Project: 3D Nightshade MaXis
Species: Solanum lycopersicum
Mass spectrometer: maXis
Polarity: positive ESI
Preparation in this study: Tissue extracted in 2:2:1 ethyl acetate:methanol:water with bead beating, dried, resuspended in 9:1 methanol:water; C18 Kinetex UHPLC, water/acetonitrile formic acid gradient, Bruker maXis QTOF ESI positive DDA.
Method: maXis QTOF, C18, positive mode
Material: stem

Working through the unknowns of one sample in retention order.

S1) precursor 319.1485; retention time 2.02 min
132.0448:6 151.0522:5 177.0529:5[C10H9O3+ (C4H10N6 lost)] 230.0870:7 231.0742:17[C12H11N2O3+ (C2H8N4 lost)] 232.0749:4 233.0876:5 233.1386:6[C12H17N4O+ (C2H2N2O2 lost)] 259.1174:21[C13H15N4O2+ (CH4N2O lost)] 277.1279:100[C13H17N4O3+ (CH2N2 lost)] 278.1291:13 284.1127:30[C14H14N5O2+ (H2O + NH3 lost)] 285.1127:6 302.1206:16[C14H16N5O3+ (NH3 lost)] 303.1251:5 319.1476:30[precursor]
Interpretation: Best ion formula, uncertain: C14H19N6O3+.

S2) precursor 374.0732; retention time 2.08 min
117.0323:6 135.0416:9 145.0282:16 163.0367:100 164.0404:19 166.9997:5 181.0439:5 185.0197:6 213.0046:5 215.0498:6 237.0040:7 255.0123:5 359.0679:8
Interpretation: Candidate ion formulas, none certain: C13H17N3O8P+ (93% of fragment height). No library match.

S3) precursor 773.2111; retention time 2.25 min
303.0478:100[C15H11O7+] 304.0509:16 465.1012:11
Interpretation: Tentatively CC1OC(OCC2OC(Oc3cc(O)c4c(=O)c(OC5OC(CO)C(O)C(O)C5O)c(-c5ccc(O)c(O)c5)oc4c3)C(O)C(O)C2O)C(O)C(O)C1O or a related isomer (C33H40O21, [M+H]+). Likely class: Flavonoids.

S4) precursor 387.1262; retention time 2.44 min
119.0485:5[C8H7O+] 147.0421:14[C9H7O2+] 175.0373:57[C10H7O3+] 176.0408:6 207.0629:100[C11H11O4+ (C6H12O6 lost)] 208.0662:12 351.1055:5[C17H19O8+ (2 H2O lost)]
Interpretation: [M+H]+ of C17H22O10; probably Sinapoylhexoside, COc1cc(C=CC(=O)OC2OC(CO)C(O)C(O)C2O)cc(OC)c1O or a near isomer.
Ranked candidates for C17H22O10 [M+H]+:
- 0.11 COc1cc(C=CC(=O)OCC2OC(O)C(O)C(O)C2O)cc(OC)c1O
- 0.10 Sinapoylhexoside, COc1cc(C=CC(=O)OC2OC(CO)C(O)C(O)C2O)cc(OC)c1O
- 0.79 not listed

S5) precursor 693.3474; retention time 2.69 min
123.0410:6 165.0544:7[C9H9O3+] 185.0051:6 201.0044:12 222.1102:100[C12H16NO3+] 223.1123:12 293.1840:31[C16H25N2O3+] 294.1901:6 303.0467:18 340.9933:7 384.1464:5 386.1216:16[C20H20NO7+] 387.1239:7 455.2162:13 456.2132:6[C29H30NO4+] 513.2907:6 531.3090:10 631.0920:7 649.1089:8 690.3276:6 691.3237:9 693.3477:60[precursor]
Interpretation: Tentatively O=C(C=Cc1ccc(O)c(O)c1)NCCCN(CCCCNCCCNC(=O)CCc1ccc(O)c(O)c1)C(=O)CCc1ccc(O)c(O)c1 (C37H48N4O9, [M+H]+). Likely class: Phenols. A better scan would help confirm this.
Ranked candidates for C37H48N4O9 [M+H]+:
- 0.68 O=C(C=Cc1ccc(O)c(O)c1)NCCCN(CCCCNCCCNC(=O)CCc1ccc(O)c(O)c1)C(=O)CCc1ccc(O)c(O)c1
- 0.32 not listed

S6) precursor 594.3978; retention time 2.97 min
112.0743:9[C6H10NO+] 253.1925:4[C19H25+] 255.2084:15[C19H27+] 287.0527:64[C15H11O6+] 288.0559:11 435.2722:5[C25H39O6+ (C8H17NO2 lost)] 574.3706:20 575.3742:10 576.3876:100[C33H54NO7+ (H2O lost)] 577.3906:37 578.3930:8 592.3823:8 594.3985:6[precursor]
Interpretation: Best ion formula, uncertain: C33H56NO8+. Likely class: Steroids and steroid derivatives.

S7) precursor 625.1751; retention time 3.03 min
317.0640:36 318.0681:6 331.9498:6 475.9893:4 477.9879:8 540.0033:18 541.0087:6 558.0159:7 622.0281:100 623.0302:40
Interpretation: Composition C28H33O16+; not identified further. Much of the strong signal is not assigned to this ion.

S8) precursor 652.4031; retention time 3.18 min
107.0852:6[C8H11+] 147.1150:10[C11H15+] 161.0924:9 165.0869:12 175.1455:6[C13H19+] 179.1032:11 196.1327:6[C11H18NO2+] 215.1807:6 255.2090:27[C19H27+] 256.2130:10 273.2162:10 435.2696:14[C25H39O6+] 436.2740:6 545.3466:23[C32H49O7+ (C3H9NO3 lost)] 546.3508:7 574.3707:23[C33H52NO7+ (C2H6O3 lost)] 592.3819:100[C33H54NO8+ (C2H4O2 lost)] 593.3856:29 594.3870:10 634.3897:18[C35H56NO9+ (H2O lost)] 635.3984:8 652.4009:53[precursor]
Interpretation: Likely formula C35H57NO10 ([M+H]+, ion C35H58NO10+).
Ranked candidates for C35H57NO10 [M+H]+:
- 0.21 CC(=O)OC1CC(CO)CNC12OC1CC3C4CCC5CC(OC6OC(CO)C(O)C(O)C6O)CCC5(C)C4CCC3(C)C1C2C (in silico)
- 0.79 not listed

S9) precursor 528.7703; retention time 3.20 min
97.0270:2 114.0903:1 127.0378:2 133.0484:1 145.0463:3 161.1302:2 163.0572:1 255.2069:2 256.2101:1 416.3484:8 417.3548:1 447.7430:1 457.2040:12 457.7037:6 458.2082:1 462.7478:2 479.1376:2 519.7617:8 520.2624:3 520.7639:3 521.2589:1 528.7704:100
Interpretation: Formula: undetermined. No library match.

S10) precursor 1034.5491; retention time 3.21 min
97.0277:5[C5H5O2+] 124.1075:9 127.0402:5 145.0461:13 147.1151:8[C11H15+] 161.1278:7 207.0600:7 255.2075:22[C19H27+] 256.2129:6 273.2193:12[C19H29O+] 398.3383:7[C27H44NO+] 416.3524:24 417.3515:6[C24H49O5+] 435.2784:7 1016.5384:13[C50H82NO20+ (H2O lost)] 1017.5314:5 1034.5513:100[precursor]
Interpretation: [M+H]+ of C50H83NO21; probably Tomatine, CC1CCC2(NC1)OC1CC3C4CCC5CC(OC6OC(CO)C(OC7OC(CO)C(O)C(OC8OCC(O)C(O)C8O)C7OC7OC(CO)C(O)C(O)C7O)C(O)C6O)CCC5(C)C4CCC3(C)C1C2C or a near isomer.
Ranked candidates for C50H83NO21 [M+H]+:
- 0.79 Tomatine, CC1CCC2(NC1)OC1CC3C4CCC5CC(OC6OC(CO)C(OC7OC(CO)C(O)C(OC8OCC(O)C(O)C8O)C7OC7OC(CO)C(O)C(O)C7O)C(O)C6O)CCC5(C)C4CCC3(C)C1C2C
- 0.06 CC1CCC2(NC1)OC1CC3C4CCC5CC(OC6OC(CO)C(OC7OC(CO)C(OC8OCC(O)C(O)C8O)C(O)C7OC7OC(CO)C(O)C(O)C7O)C(O)C6O)CCC5(C)C4CCC3(C)C1C2C
- 0.15 not listed

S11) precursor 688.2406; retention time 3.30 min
127.0386:6[C6H7O3+] 131.0449:9 137.0583:22[C8H9O2+] 138.0591:6 147.0380:10 151.0373:30[C8H7O3+] 152.0406:9 175.0725:14[C11H11O2+] 181.0466:15[C9H9O4+] 191.0668:100 192.0691:18 193.0297:8[C10H9O2S+] 209.0789:7[C11H13O4+] 233.0772:8[C13H13O4+] 237.0832:6 295.0929:6[C18H15O4+] 355.1157:13 356.1165:9[C12H22NO11+] 387.1389:27 388.1407:6 517.1789:10[C30H29O8+ (C4H13NO4S lost)] 555.1132:7
Interpretation: Best ion formula, uncertain: C34H42NO12S+.

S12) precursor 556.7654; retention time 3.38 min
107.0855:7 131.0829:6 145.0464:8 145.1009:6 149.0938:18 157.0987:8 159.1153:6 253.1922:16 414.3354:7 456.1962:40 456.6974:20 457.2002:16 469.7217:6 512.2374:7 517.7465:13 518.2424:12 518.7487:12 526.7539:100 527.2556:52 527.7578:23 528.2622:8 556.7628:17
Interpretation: Precursor loses CH2O to 526.7539. Fragments with one fitting formula: 159.1153 C12H15+, 145.1009 C11H13+, 107.0855 C8H11+. Formula: undetermined. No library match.

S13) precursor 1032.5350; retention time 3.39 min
114.0897:2[C6H12NO+] 115.0385:3[C5H7O3+] 126.1262:4[C8H16N+] 127.0369:3[C6H7O3+] 145.0474:8[C6H9O4+] 147.1140:3 157.0992:2[C12H13+] 163.0586:5[C6H11O5+] 253.1927:20[C19H25+] 254.1950:4 259.0780:2[C11H15O7+] 271.2028:6[C19H27O+] 378.3124:5[C27H40N+] 396.3243:13[C27H42NO+] 397.3264:5 414.3343:21[C27H44NO2+] 415.3369:6 576.3869:9[C33H54NO7+] 577.3898:3 1014.5250:6[C50H80NO20+ (H2O lost)] 1015.5266:4 1032.5366:100[precursor]
Interpretation: [M+H]+ of C50H81NO21; probably Dehydrotomatine, CC1CCC2(NC1)OC1CC3C4CC=C5CC(OC6OC(CO)C(OC7OC(CO)C(O)C(OC8OCC(O)C(O)C8O)C7OC7OC(CO)C(O)C(O)C7O)C(O)C6O)CCC5(C)C4CCC3(C)C1C2C or a near isomer. Likely class: Steroids and steroid derivatives.
Ranked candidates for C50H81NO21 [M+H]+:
- 0.44 Dehydrotomatine, CC1CCC2(NC1)OC1CC3C4CC=C5CC(OC6OC(CO)C(OC7OC(CO)C(O)C(OC8OCC(O)C(O)C8O)C7OC7OC(CO)C(O)C(O)C7O)C(O)C6O)CCC5(C)C4CCC3(C)C1C2C
- 0.56 not listed

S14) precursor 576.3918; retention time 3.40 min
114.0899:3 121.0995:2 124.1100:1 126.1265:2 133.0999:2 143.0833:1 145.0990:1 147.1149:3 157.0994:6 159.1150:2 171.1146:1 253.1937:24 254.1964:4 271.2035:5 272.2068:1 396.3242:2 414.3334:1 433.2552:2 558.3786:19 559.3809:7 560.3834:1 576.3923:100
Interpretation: Precursor loses H2O to 558.3786. Fragments with one fitting formula: 159.1150 C12H15+, 157.0994 C12H13+, 133.0999 C10H13+, 126.1265 C8H16N+. Formula: undetermined. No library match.

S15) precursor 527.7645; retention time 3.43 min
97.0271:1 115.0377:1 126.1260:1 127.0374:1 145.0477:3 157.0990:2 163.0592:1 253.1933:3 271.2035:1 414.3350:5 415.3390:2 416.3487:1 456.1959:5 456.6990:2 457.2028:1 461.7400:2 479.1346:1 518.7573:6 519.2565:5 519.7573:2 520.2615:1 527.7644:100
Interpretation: Fragments with one fitting formula: 126.1260 C8H16N+, 115.0377 C5H7O3+. Formula: undetermined. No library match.

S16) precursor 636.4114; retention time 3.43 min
149.0945:12[C10H13O+] 161.1308:8[C12H17+] 163.1102:5[C11H15O+] 255.2093:47[C19H27+] 256.2126:8 273.2196:6[C19H29O+] 435.2735:27[C25H39O6+] 436.2762:6 547.3624:15 548.3644:5 558.3770:5[C33H52NO6+ (C2H6O3 lost)] 576.3904:100 577.3926:35 578.3946:9 618.3981:8[C35H56NO8+ (H2O lost)] 636.4108:40[precursor]
Interpretation: Likely formula C35H57NO9 ([M+H]+, ion C35H58NO9+). Likely class: Steroids and steroid derivatives.
Ranked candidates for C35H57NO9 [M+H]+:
- 0.19 CC(=O)OC1CC(C)CNC12OC1CC3C4CCC5CC(OC6OC(CO)C(O)C(O)C6O)CCC5(C)C4CCC3(C)C1C2C (in silico)
- 0.81 not listed

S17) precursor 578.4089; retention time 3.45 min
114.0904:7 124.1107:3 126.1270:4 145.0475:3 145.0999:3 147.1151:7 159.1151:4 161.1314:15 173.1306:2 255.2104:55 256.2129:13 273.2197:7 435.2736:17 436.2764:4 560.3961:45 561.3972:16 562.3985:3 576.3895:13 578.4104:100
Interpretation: Precursor loses H2O to 560.3961. Fragments with one fitting formula: 161.1314 C12H17+, 159.1151 C12H15+, 147.1151 C11H15+, 145.0999 C11H13+, 126.1270 C8H16N+, 124.1107 C8H14N+. Formula: undetermined. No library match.

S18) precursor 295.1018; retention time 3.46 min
97.0276:91[C5H5O2+ (C6H14O7 lost)] 98.0305:4 99.0447:4 103.0382:7[C4H7O3+ (C7H12O6 lost)] 109.0268:9[C6H5O2+ (C5H14O7 lost)] 115.0377:100[C5H7O3+ (C6H12O6 lost)] 116.0405:11 127.0378:25[C6H7O3+ (C5H12O6 lost)] 128.0424:6 133.0480:41[C5H9O4+ (C6H10O5 lost)] 134.0491:4 145.0481:41[C6H9O4+ (C5H10O5 lost)] 163.0585:13[C6H11O5+ (C5H8O4 lost)] 193.0466:7[C10H9O4+ (CH10O5 lost)] 223.0575:5[C11H11O5+ (H8O4 lost)] 241.0694:4[C11H13O6+ (3 H2O lost)]
Interpretation: Likely formula C11H18O9 ([M+H]+, ion C11H19O9+).
Ranked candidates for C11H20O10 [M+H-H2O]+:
- 0.12 Vicianose, OC1COC(OCC2OC(O)C(O)C(O)C2O)C(O)C1O
- 0.88 not listed

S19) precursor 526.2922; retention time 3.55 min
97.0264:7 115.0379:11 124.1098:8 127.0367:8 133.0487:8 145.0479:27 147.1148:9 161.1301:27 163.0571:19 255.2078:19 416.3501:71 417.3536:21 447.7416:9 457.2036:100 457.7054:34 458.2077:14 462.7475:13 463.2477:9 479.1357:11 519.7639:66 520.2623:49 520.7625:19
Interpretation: Fragments with one fitting formula: 115.0379 C5H7O3+. Formula: undetermined. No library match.

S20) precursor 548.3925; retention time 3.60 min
126.1251:5 127.0367:5[C6H7O3+] 145.0475:8[C6H9O4+] 153.0519:7[C8H9O3+] 161.1299:11[C12H17+] 163.0607:7 255.2074:19[C19H27+] 256.2140:9 278.0902:4 307.0935:4 339.1194:12 340.1292:5 341.1378:4 405.2577:7[C24H37O5+ (C8H17NO lost)] 416.3480:12[C27H46NO2+ (C5H8O4 lost)] 417.3544:7[C24H49O5+ (C8H5NO lost)] 530.3835:9 531.3876:6 548.3907:100[precursor]
Interpretation: Likely formula C32H53NO6 ([M+H]+, ion C32H54NO6+). Likely class: Steroids and steroid derivatives.
Ranked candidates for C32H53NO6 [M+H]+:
- 0.17 CC1CCC2(NC1)OC1CC3C4CCC5CC(OC6OCC(O)C(O)C6O)CCC5(C)C4CCC3(C)C1C2C (in silico)
- 0.83 not listed

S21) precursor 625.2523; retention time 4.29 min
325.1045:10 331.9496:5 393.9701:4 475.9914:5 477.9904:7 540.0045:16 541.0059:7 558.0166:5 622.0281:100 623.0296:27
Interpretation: Best ion formula, uncertain: C36H37N2O8+. Much of the strong signal is not assigned to this ion.

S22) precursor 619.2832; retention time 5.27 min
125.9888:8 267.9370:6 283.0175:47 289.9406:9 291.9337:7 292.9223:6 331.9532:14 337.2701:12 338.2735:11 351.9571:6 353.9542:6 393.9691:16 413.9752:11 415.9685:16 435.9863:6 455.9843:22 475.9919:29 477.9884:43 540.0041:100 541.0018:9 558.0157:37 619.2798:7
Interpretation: Best ion formula, uncertain: C27H49NaO12P+. A better scan would help confirm this. Much of the strong signal is not assigned to this ion.
